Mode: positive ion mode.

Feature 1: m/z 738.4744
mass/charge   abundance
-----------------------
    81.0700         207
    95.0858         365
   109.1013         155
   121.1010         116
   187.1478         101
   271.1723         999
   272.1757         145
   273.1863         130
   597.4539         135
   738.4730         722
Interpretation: By mass alone: 121.1010 C9H13+, 109.1013 C8H13+, 95.0858 C7H11+, 81.0700 C6H9+. RT = 16.2 min

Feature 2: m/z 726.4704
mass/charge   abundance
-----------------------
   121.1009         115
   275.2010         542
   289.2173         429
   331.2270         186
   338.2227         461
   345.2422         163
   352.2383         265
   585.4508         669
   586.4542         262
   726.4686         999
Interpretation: Probably PE 34:5;O, C39H68NO9P, as [M+H]+. RT = 16.3 min.
Fragment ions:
  726.4686 = precursor
  585.4508 = C37H61O5+
  345.2422 = C22H33O3+
  338.2227 = C23H30O2+•
  331.2270 = C21H31O3+
  275.2010 = C18H27O2+
  121.1009 = C9H13+

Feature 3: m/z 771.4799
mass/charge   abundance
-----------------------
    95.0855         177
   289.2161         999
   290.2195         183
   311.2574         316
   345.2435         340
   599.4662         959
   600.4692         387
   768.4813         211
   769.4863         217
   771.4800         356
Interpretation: By mass alone: 95.0855 C7H11+. RT = 16.4 min

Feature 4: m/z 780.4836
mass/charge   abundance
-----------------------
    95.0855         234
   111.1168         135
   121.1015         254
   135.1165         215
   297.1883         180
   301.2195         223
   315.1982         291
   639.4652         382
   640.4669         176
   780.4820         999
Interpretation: Mass differences fit C2H8NO4P to 639.4652. By mass alone: 135.1165 C10H15+, 121.1015 C9H13+, 111.1168 C8H15+, 95.0855 C7H11+. RT = 16.4 min

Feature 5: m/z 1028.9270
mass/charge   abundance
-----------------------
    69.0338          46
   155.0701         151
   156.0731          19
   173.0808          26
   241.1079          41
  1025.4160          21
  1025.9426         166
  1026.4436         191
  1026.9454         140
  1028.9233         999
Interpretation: By mass alone: 173.0808 C8H13O4+, 155.0701 C8H11O3+, 69.0338 C4H5O+. RT = 16.5 min

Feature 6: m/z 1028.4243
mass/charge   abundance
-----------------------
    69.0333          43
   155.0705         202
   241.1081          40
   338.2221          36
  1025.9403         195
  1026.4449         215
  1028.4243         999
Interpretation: By mass alone: 155.0705 C8H11O3+, 69.0333 C4H5O+. RT = 16.5 min

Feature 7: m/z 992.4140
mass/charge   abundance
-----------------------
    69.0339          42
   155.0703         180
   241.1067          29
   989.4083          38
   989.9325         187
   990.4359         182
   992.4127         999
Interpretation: By mass alone: 155.0703 C8H11O3+, 69.0339 C4H5O+. RT = 16.5 min

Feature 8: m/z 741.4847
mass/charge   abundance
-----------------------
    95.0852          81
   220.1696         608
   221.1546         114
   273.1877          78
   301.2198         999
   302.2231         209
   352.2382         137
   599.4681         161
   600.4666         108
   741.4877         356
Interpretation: Mass differences fit C2H8NO4P to 600.4666. By mass alone: 95.0852 C7H11+. RT = 16.5 min

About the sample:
Source: Pseudoalteromonas
Instrument: impact II
Study design: Reference dataset of bacterial culture extracts contributed to the microbeMASST library. It includes Burkholderia thailandensis isolates grown in culture and Vibrio coralliilyticus and Pseudoalteromonas strains isolated from coral. Culture medium blanks are included.
Material: bacterial culture from coral isolate
Extract: dried (lyophilized) material
